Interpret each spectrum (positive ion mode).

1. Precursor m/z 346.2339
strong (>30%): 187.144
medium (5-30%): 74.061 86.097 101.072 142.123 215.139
[M+H]+ of C16H31N3O5; a weak lead is Thr-Leu-Ile, CCC(C)C(NC(=O)C(CC(C)C)NC(=O)C(N)C(C)O)C(=O)O or something close to it. Likely class: Polypeptides. Estimated probability 0.52. tR 2.6 min.
Peak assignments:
- 74.061 = C3H8NO+
- 86.097 = C5H12N+
- 101.072 = C4H9N2O+
- 142.123 = C8H16NO+
- 187.144 = C9H19N2O2+
- 215.139 = C10H19N2O3+
Structure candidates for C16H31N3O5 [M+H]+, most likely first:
- Thr-Ile-Ile, CCC(C)C(NC(=O)C(NC(=O)C(N)C(C)O)C(C)CC)C(=O)O: 13%
- Thr-Ile-Leu, CCC(C)C(NC(=O)C(N)C(C)O)C(=O)NC(CC(C)C)C(=O)O: 7%
- Thr-Leu-Ile, CCC(C)C(NC(=O)C(CC(C)C)NC(=O)C(N)C(C)O)C(=O)O: 5%
- not listed: 75%

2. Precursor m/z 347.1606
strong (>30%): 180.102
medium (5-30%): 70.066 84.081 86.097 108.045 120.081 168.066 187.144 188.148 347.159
Formula candidates: C18H23N2O5+ (score 0.40, explains 71%). Fragments with one fitting formula: 168.066 C8H10NO3+, 120.081 C8H10N+, 108.045 C6H6NO+, 86.097 C5H12N+, 84.081 C5H10N+. Commonly read as 86.097 (leucine or isoleucine immonium), though other structures fit. tR 2.5 min.

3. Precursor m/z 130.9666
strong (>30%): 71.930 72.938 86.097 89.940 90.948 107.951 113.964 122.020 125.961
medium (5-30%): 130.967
Likely iron adduct ion: FeC2H5NO2+. Estimated probability 0.97. tR 2.3 min.

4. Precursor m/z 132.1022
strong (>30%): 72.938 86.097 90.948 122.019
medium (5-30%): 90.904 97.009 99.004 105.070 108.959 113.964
[M+H]+ of C6H13NO2; a weak lead is Leucine, CC(C)CC(N)C(=O)O or something close to it. Some main peaks are unassigned, so the spectrum may be mixed. tR 2.6 min.

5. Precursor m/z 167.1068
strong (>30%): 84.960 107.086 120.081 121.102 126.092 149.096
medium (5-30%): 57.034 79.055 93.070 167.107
Mass differences fit H2O to 149.096, CH2O2 to 121.102, C2H4O2 to 107.086. Fragments with one fitting formula: 149.096 C10H13O+, 126.092 C7H12NO+, 121.102 C9H13+, 120.081 C8H10N+, 107.086 C8H11+, 93.070 C7H9+, 79.055 C6H7+. Commonly read as 120.081 (phenylalanine immonium), though other structures fit. tR 2.5 min.

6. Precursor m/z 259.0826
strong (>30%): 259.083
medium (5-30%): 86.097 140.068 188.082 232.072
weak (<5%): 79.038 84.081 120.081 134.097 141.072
C12H11N4O3+; most likely C12H10N4O3 as [M+H]+. No structure assigned. A better scan would help confirm this. Estimated probability 0.91. tR 2.3 min.
Peak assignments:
- 188.082 = C10H10N3O+ (loss of C2HNO2)
- 232.072 = C11H10N3O3+ (loss of HCN)
- 259.083 = C12H11N4O3+ (precursor)
Structure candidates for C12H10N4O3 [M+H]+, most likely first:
- 8-methoxy-7-methyl-1H-benzo[g]pteridine-2,4-dione, COc1cc2nc3[nH]c(=O)[nH]c(=O)c3nc2cc1C: 9%
- 11-hydroxylumichrome, Cc1cc2nc3[nH]c(=O)[nH]c(=O)c3nc2cc1CO: 6%
- not listed: 85%

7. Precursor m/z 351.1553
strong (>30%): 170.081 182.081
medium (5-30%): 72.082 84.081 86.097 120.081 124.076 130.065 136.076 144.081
Formula candidates: C17H23N2O6+ (score 0.38, explains 78%). Fragments with one fitting formula: 170.081 C8H12NO3+, 144.081 C10H10N+, 136.076 C8H10NO+, 130.065 C9H8N+, 124.076 C7H10NO+, 120.081 C8H10N+, 86.097 C5H12N+, 84.081 C5H10N+. Commonly read as 136.076 (tyrosine immonium), 86.097 (leucine or isoleucine immonium), though other structures fit. tR 2.5 min.

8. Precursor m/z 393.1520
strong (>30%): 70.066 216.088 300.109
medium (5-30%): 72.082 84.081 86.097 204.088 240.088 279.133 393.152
Tentatively COC(=O)NC(C(=O)OC)C(O)Cc1c(C)nc2n(C)c3nc[nH]c3c(=O)n12 (C16H20N6O6, [M+H]+). Estimated probability 0.64. tR 2.4 min.
Peak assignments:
- 70.066 = C4H8N+
- 72.082 = C4H10N+
- 84.081 = C5H10N+
- 86.097 = C5H12N+
- 279.133 = C12H17N5O3+•
- 393.152 = C16H21N6O6+ (precursor)
Structure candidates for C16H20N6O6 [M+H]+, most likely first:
- COC(=O)NC(C(=O)OC)C(O)Cc1c(C)nc2n(C)c3nc[nH]c3c(=O)n12: 64%
- not listed: 36%

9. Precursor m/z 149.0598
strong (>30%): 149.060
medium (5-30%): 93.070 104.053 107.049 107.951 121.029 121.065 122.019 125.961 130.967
The ion is C9H9O2+. tR 2.6 min.

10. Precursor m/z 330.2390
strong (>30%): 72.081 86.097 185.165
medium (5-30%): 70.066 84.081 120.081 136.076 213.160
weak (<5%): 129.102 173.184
C16H32N3O4+; most likely C16H31N3O4 as [M+H]+. No structure assigned. Estimated probability 0.99. tR 2.4 min.
Peak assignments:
- 70.066 = C4H8N+
- 72.081 = C4H10N+
- 84.081 = C5H10N+
- 86.097 = C5H12N+
- 120.081 = C8H10N+
- 129.102 = C6H13N2O+
- 136.076 = C8H10NO+
- 185.165 = C10H21N2O+
- 213.160 = C11H21N2O2+
Structure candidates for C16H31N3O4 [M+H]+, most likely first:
- Leu-Val-Val, CC(C)CC(N)C(=O)NC(C(=O)NC(C(=O)O)C(C)C)C(C)C: 11%
- Ile-Val-Val, CCC(C)C(N)C(=O)NC(C(=O)NC(C(=O)O)C(C)C)C(C)C: 5%
- Val-Ile-Val, CCC(C)C(NC(=O)C(N)C(C)C)C(=O)NC(C(=O)O)C(C)C: 5%
- Val-Leu-Val, CC(C)CC(NC(=O)C(N)C(C)C)C(=O)NC(C(=O)O)C(C)C: 3%
- not listed: 76%

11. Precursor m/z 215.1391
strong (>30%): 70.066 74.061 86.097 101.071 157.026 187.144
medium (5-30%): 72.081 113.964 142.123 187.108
C10H19N2O3+; most likely C10H18N2O3 as [M+H]+. No structure assigned. Estimated probability 0.74. tR 2.6 min.
Peak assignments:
- 70.066 = C4H8N+
- 72.081 = C4H10N+
- 74.061 = C3H8NO+
- 86.097 = C5H12N+
- 101.071 = C4H9N2O+
- 142.123 = C8H16NO+ (loss of C2H3NO2)
- 187.108 = C8H15N2O3+ (loss of C2H4)
- 187.144 = C9H19N2O2+ (loss of CO)
Structure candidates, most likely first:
- Thr-Ile, CCC(C)C(NC(=O)C(N)C(C)O)C(=O)O as [M+H-H2O]+: 13%
- CC(C)CC1NC(=O)C(C(C)O)NC1=O as [M+H]+: 9%
- 3-butan-2-yl-6-(1-hydroxyethyl)piperazine-2,5-dione, CCC(C)C1NC(=O)C(C(C)O)NC1=O as [M+H]+ (in silico): 7%
- not listed: 71%

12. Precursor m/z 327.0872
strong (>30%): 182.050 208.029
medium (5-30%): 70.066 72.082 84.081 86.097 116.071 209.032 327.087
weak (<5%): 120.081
Tentatively CSc1nc(NC(=O)NC(C(=O)O)C(C)O)c2[nH]cnc2n1 (C11H14N6O4S, [M+H]+). Estimated probability 0.56. tR 2.4 min.
Peak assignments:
- 70.066 = C4H8N+
- 72.082 = C4H10N+
- 84.081 = C5H10N+
- 86.097 = C5H12N+
- 116.071 = C5H10NO2+
- 120.081 = C8H10N+
- 182.050 = C6H8N5S+
- 208.029 = C7H6N5OS+
- 327.087 = C11H15N6O4S+ (precursor)
Structure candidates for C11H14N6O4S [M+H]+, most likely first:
- CSc1nc(NC(=O)NC(C(=O)O)C(C)O)c2[nH]cnc2n1: 56%
- not listed: 44%

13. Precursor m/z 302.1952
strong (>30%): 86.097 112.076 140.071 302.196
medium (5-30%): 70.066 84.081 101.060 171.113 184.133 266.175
C15H28NO5+; most likely C15H27NO5 as [M+H]+. No structure assigned. Estimated probability 0.84. tR 2.6 min.
Peak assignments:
- 70.066 = C4H8N+
- 84.081 = C5H10N+
- 86.097 = C5H12N+
- 101.060 = C5H9O2+
- 112.076 = C6H10NO+
- 140.071 = C7H10NO2+
- 184.133 = C10H18NO2+
- 266.175 = C15H24NO3+ (loss of 2 H2O)
- 302.196 = C15H28NO5+ (precursor)

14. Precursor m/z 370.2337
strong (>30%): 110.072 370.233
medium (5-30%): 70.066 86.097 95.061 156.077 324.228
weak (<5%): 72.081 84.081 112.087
Ion formula probably C18H32N3O5+. Estimated probability 0.84. tR 2.5 min.
Peak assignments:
- 70.066 = C4H8N+
- 72.081 = C4H10N+
- 84.081 = C5H10N+
- 86.097 = C5H12N+
- 95.061 = C5H7N2+
- 110.072 = C5H8N3+
- 112.087 = C5H10N3+
- 156.077 = C6H10N3O2+
- 370.233 = C18H32N3O5+ (precursor)

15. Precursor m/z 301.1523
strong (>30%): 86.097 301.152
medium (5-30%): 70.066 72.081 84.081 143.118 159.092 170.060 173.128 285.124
C15H22N2NaO3+; most likely C15H22N2O3 as [M+Na]+. No structure assigned. A better scan would help confirm this. Estimated probability 0.79. tR 2.5 min.
Peak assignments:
- 70.066 = C4H8N+
- 72.081 = C4H10N+
- 84.081 = C5H10N+
- 86.097 = C5H12N+
- 143.118 = C7H15N2O+
- 159.092 = C10H11N2+
- 173.128 = C8H17N2O2+
- 301.152 = C15H22N2NaO3+ (precursor)
Structure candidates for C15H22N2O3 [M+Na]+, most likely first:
- tolycaine, CCN(CC)CC(=O)Nc1c(C)cccc1C(=O)OC: 33%
- not listed: 67%

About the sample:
Species: Rattus norvegicus
Mass spectrometer: Q Exactive
Material: feces
Latitude and longitude as deposited: 42.06 N, 87.67 W
Time: time point 4
Sleep: sleep deprivation
Strain: Sprague Dawley
Treatment: control diet
Extract: methanol-water methanol-water (1:1)
Method: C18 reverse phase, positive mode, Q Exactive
Title: ONR Primary - Stool and Plasma
Tags: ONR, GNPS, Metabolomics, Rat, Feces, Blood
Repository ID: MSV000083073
